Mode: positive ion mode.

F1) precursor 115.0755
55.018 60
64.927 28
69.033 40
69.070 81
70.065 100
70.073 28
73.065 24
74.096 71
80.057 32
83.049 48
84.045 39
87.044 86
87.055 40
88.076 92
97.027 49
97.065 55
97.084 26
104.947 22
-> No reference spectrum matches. No confident formula. Precursor loses H2O to 97.065, C2H4 to 87.044, CH4O to 83.049, CH2O2 to 69.070. Elutes at 185 s.

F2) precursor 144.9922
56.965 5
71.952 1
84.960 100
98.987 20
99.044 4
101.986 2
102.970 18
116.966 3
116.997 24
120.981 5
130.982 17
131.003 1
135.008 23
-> Reads as inorganic or metal-containing ion. Elutes at 185 s.

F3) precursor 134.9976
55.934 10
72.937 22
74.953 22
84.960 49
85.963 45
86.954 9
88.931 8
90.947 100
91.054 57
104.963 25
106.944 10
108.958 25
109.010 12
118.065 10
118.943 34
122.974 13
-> Reads as inorganic or metal-containing ion. Elutes at 185 s.

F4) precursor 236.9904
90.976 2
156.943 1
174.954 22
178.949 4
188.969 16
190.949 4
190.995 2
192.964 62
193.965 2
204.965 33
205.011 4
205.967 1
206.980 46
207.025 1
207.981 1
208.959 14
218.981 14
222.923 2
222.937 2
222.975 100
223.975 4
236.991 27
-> Reads as inorganic or metal-containing ion. Elutes at 185 s.

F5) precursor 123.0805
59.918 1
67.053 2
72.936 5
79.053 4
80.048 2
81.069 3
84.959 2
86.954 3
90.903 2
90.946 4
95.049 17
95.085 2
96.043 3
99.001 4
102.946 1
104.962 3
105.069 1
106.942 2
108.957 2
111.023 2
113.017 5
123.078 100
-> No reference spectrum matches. No confident formula. Precursor loses CO to 95.085, C2H4 to 95.049, C2H2O to 81.069. Elutes at 185 s.

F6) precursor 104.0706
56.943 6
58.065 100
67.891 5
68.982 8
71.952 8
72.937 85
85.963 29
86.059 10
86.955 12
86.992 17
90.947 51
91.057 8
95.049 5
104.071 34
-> [M+H]+ of C4H9NO2; best candidate, uncertain: 2-aminobutyric acid, CCC(N)C(=O)O. Much of the strong signal is not assigned to this ion. Elutes at 186 s.

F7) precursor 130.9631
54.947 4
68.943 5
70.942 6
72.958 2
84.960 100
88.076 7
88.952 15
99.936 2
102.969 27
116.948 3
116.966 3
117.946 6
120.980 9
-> Reads as inorganic or metal-containing ion. Elutes at 186 s.

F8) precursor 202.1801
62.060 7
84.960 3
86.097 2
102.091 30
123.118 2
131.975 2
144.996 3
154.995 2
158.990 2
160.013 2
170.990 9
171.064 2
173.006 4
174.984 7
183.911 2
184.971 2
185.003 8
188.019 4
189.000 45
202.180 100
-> The ion is C11H24NO2+. Elutes at 186 s.

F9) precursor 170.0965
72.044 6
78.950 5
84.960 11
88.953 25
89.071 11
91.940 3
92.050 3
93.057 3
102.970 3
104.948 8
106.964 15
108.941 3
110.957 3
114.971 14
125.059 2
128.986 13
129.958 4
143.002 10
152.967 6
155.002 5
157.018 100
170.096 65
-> Tentative composition C12H12N+. Much of the strong signal is not assigned to this ion. Elutes at 186 s.

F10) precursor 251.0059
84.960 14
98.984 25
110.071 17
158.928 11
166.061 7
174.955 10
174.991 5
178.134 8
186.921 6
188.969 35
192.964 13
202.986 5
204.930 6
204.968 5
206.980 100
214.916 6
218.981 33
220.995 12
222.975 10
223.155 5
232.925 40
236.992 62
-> Reads as inorganic or metal-containing ion. Elutes at 186 s.

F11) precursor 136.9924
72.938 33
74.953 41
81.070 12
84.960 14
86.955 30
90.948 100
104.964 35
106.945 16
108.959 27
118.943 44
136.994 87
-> Reads as inorganic or metal-containing ion. Elutes at 186 s.

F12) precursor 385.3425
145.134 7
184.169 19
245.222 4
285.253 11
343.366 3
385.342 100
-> Tentative composition C22H45N2O3+. Elutes at 186 s.
Annotated peaks: 145.134 C7H17N2O+ | 184.169 C11H22NO+ | 245.222 C13H29N2O2+ | 285.253 C16H33N2O2+ | 385.342 precursor
Chance of each structure for C22H44N2O3 [M+H]+: CC1(C)CC(O)CC(C)(C)N1CCOCCN1C(C)(C)CC(O)CC1(C)C (in silico) (0.10) | not listed (0.90)

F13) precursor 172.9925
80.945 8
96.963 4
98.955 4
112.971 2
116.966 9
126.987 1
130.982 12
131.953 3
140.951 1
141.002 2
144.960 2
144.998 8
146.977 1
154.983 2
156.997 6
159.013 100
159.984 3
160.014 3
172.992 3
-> Reads as inorganic or metal-containing ion. Elutes at 187 s.

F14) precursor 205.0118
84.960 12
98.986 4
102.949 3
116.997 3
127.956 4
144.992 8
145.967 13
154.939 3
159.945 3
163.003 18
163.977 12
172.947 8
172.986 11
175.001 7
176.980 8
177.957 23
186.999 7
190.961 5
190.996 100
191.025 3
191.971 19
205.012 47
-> Reads as inorganic or metal-containing ion. Elutes at 187 s.

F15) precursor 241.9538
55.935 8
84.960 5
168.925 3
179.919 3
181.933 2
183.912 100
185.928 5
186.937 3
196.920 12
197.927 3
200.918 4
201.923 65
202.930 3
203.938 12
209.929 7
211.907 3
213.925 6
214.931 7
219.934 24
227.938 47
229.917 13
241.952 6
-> Reads as inorganic or metal-containing ion. Elutes at 187 s.

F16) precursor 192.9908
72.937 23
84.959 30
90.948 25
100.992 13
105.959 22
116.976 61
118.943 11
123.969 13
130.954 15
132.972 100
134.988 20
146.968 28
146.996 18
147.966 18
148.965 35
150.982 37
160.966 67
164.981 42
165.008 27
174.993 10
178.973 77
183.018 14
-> Reads as inorganic or metal-containing ion. Elutes at 187 s.

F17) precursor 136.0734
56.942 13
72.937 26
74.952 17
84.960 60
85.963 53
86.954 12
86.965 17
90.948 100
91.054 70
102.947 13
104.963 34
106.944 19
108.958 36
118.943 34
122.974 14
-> Reads as inorganic or metal-containing ion. Elutes at 187 s.

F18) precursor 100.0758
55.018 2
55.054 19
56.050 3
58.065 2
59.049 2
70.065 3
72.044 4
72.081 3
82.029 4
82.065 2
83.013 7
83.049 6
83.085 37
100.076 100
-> The ion is C5H10NO+. May be an in-source fragment. Elutes at 187 s.

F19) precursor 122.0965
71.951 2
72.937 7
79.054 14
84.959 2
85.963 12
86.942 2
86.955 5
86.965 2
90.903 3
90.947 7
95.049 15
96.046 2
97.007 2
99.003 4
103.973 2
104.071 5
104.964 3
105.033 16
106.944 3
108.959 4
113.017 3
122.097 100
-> Tentative composition C8H12N+. This spectrum alone may not be enough to confirm it. Elutes at 187 s.

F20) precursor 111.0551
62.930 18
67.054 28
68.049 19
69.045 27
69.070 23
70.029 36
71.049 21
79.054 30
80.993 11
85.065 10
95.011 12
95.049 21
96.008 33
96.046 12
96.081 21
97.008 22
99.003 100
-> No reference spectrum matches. No confident formula. Precursor loses C2H2O to 69.045, HNCO to 68.049. Elutes at 187 s.

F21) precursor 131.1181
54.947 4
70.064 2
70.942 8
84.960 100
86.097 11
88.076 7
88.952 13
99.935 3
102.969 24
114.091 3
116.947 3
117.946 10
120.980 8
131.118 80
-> Reads as inorganic or metal-containing ion. Elutes at 187 s.

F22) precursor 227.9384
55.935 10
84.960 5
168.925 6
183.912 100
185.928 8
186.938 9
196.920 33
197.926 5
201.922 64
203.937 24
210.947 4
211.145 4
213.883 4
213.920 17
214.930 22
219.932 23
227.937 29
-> Reads as inorganic or metal-containing ion. Elutes at 188 s.

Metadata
Organism or sample type: Mus musculus
Mass spectrometer: Q Exactive HF
Material: pancreatic islets
Study: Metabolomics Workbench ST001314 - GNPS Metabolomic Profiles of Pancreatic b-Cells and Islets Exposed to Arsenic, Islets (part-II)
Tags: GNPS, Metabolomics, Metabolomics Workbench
